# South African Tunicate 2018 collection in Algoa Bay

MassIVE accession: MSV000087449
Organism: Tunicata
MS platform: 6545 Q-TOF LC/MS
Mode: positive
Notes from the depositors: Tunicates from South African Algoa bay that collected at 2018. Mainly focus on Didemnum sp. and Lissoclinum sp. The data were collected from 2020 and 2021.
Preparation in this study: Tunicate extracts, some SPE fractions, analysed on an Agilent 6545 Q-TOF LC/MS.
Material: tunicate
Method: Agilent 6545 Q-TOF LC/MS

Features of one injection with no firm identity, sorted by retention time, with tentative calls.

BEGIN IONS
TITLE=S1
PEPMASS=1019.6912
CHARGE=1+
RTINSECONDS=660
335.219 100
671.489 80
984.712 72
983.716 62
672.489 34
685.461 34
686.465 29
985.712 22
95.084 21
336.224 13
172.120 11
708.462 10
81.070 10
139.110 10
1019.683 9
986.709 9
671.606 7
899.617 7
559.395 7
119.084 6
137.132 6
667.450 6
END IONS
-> Losses from the precursor: HCl to 983.716. By mass alone: 137.132 C10H17+, 81.070 C6H9+. No formula scored well. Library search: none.

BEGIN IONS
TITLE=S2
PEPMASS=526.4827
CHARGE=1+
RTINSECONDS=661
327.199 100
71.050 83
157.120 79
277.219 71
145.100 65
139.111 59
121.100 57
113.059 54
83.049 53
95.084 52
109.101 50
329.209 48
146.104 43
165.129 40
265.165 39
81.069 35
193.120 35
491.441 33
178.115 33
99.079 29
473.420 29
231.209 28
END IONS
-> Ion formula probably C32H64NO4+.

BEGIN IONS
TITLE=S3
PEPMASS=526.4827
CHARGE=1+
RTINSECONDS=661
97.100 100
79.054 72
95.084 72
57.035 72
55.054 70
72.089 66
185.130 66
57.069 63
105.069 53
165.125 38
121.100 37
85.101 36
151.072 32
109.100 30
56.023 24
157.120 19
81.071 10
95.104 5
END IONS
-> Ion formula probably C32H64NO4+.

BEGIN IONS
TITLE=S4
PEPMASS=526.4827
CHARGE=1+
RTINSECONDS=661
79.054 100 C6H7+
105.070 83 C8H9+
165.127 64 C11H17O+
211.145 64
65.038 54 C5H5+
226.218 37
95.084 35
155.106 35 C9H15O2+
69.071 19
211.174 2
END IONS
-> Ion formula probably C32H64NO4+.

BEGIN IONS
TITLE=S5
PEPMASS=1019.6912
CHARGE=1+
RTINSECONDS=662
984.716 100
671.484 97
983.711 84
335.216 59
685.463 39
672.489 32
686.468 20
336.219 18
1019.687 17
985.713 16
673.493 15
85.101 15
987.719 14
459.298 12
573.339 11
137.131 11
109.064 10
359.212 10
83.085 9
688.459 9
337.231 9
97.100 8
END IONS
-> Losses from the precursor: HCl to 983.711. By mass alone: 97.100 C7H13+, 85.101 C6H13+, 83.085 C6H11+. No formula scored well. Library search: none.

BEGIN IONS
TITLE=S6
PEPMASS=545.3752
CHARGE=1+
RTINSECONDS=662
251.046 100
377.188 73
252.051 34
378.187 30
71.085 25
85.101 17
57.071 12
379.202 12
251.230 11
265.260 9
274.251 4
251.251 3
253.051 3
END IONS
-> By mass alone: 85.101 C6H13+, 71.085 C5H11+. No formula scored well. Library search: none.

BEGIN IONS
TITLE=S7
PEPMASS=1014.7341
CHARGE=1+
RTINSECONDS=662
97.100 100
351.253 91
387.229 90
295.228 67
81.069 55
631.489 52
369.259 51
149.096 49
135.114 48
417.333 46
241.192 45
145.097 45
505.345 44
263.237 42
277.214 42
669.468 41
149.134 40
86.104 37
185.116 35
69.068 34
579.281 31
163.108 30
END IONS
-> By mass alone: 149.096 C10H13O+, 97.100 C7H13+. No formula scored well. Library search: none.

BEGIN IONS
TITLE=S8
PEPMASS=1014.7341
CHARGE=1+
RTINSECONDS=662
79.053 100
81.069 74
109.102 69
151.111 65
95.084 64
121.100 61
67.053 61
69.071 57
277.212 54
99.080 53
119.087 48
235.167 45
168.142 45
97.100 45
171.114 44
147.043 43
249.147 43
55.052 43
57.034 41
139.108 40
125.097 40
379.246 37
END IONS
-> By mass alone: 121.100 C9H13+, 109.102 C8H13+, 81.069 C6H9+, 57.034 C3H5O+. No formula scored well. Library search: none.

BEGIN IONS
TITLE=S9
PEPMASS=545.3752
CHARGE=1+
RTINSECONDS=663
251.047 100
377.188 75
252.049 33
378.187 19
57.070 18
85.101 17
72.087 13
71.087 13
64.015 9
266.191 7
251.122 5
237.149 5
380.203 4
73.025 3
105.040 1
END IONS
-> By mass alone: 85.101 C6H13+, 57.070 C4H9+. No formula scored well. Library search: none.

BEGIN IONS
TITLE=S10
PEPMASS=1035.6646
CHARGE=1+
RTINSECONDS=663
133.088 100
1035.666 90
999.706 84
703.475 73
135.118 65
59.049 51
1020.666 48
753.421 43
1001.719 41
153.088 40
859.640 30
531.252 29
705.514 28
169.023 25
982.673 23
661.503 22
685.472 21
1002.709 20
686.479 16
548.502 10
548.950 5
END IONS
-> By mass alone: 169.023 C6H5N2O4+, 59.049 C3H7O+. No formula scored well. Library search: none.

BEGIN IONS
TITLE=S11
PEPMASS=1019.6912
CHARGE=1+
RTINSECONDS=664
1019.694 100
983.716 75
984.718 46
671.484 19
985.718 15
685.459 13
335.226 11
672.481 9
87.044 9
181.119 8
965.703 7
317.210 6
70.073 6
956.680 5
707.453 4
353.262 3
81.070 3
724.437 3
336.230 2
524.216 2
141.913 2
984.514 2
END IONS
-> Losses from the precursor: HCl to 983.716. By mass alone: 87.044 C4H7O2+. No formula scored well. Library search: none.

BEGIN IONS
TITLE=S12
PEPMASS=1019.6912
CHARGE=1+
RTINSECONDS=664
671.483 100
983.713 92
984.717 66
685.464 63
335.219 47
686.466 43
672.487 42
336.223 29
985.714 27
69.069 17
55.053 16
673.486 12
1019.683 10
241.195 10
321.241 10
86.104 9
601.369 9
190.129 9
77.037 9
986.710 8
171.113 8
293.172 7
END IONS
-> Losses from the precursor: HCl to 983.713. By mass alone: 69.069 C5H9+. No formula scored well. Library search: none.

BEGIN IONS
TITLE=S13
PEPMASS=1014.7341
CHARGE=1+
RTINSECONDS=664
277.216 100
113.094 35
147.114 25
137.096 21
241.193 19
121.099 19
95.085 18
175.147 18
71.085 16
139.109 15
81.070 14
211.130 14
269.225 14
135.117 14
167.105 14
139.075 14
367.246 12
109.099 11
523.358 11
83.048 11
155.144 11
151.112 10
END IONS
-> By mass alone: 137.096 C9H13O+, 135.117 C10H15+, 95.085 C7H11+, 81.070 C6H9+, 71.085 C5H11+. No formula scored well. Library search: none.

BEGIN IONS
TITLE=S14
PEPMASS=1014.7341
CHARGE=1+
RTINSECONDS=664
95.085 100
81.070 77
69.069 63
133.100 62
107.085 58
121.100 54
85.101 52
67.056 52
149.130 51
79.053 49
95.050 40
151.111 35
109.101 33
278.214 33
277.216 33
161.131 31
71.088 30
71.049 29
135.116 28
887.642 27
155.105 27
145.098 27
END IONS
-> By mass alone: 135.116 C10H15+, 121.100 C9H13+, 109.101 C8H13+, 107.085 C8H11+, 95.085 C7H11+, 85.101 C6H13+, 81.070 C6H9+, 71.049 C4H7O+. No formula scored well. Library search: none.

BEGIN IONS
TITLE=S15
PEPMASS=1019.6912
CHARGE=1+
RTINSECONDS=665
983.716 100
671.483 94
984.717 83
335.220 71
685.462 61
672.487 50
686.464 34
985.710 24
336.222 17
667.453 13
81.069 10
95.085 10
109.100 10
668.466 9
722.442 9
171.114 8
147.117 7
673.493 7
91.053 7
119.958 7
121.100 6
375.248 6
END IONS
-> Losses from the precursor: HCl to 983.716. By mass alone: 147.117 C11H15+, 95.085 C7H11+, 81.069 C6H9+. No formula scored well. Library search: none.

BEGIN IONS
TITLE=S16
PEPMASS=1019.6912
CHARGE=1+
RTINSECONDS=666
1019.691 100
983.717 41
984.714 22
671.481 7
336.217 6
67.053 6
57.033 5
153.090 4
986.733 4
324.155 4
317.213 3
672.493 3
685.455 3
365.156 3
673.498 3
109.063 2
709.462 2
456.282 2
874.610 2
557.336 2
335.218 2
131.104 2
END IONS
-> Losses from the precursor: HCl to 983.717. By mass alone: 57.033 C3H5O+. No formula scored well. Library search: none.

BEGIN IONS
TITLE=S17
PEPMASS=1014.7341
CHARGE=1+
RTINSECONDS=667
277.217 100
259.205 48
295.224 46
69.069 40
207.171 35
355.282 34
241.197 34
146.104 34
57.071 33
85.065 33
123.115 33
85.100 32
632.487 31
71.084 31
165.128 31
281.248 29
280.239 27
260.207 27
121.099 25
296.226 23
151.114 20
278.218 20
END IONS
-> By mass alone: 165.128 C11H17O+, 85.100 C6H13+, 85.065 C5H9O+, 69.069 C5H9+, 57.071 C4H9+. No formula scored well. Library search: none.

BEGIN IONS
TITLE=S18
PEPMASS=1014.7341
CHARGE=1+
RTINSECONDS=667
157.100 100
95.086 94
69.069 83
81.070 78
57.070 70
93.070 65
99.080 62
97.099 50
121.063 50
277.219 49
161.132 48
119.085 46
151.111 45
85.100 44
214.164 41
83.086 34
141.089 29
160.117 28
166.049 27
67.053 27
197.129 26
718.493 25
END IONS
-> By mass alone: 161.132 C12H17+, 157.100 C12H13+, 119.085 C9H11+, 95.086 C7H11+, 93.070 C7H9+, 85.100 C6H13+, 83.086 C6H11+, 81.070 C6H9+, 57.070 C4H9+. No formula scored well. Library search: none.

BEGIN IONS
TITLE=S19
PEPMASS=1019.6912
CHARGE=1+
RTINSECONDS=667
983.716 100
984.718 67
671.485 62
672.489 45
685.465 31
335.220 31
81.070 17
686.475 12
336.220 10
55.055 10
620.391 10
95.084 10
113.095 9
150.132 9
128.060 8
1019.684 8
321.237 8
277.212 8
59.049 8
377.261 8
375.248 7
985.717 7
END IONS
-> Losses from the precursor: HCl to 983.716. By mass alone: 81.070 C6H9+, 59.049 C3H7O+, 55.055 C4H7+. No formula scored well. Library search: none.

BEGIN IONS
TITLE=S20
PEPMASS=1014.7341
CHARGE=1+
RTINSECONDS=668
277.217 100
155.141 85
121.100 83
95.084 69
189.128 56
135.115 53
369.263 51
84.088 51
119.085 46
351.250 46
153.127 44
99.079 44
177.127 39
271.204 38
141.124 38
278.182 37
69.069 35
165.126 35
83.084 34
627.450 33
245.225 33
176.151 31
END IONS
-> By mass alone: 121.100 C9H13+, 119.085 C9H11+, 69.069 C5H9+. No formula scored well. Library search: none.

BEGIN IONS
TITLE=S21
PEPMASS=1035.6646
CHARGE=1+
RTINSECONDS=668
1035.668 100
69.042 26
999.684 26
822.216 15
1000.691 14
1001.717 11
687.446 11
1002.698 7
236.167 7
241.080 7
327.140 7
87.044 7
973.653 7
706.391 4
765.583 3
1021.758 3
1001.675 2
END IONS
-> Losses from the precursor: HCl to 999.684. By mass alone: 87.044 C4H7O2+. No formula scored well. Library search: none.

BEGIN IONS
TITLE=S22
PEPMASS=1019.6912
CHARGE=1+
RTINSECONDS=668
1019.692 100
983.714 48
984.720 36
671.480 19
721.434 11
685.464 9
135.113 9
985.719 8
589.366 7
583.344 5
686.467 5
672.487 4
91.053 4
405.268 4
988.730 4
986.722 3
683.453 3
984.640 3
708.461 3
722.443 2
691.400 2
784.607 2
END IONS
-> Losses from the precursor: HCl to 983.714. By mass alone: 91.053 C7H7+. No formula scored well. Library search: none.
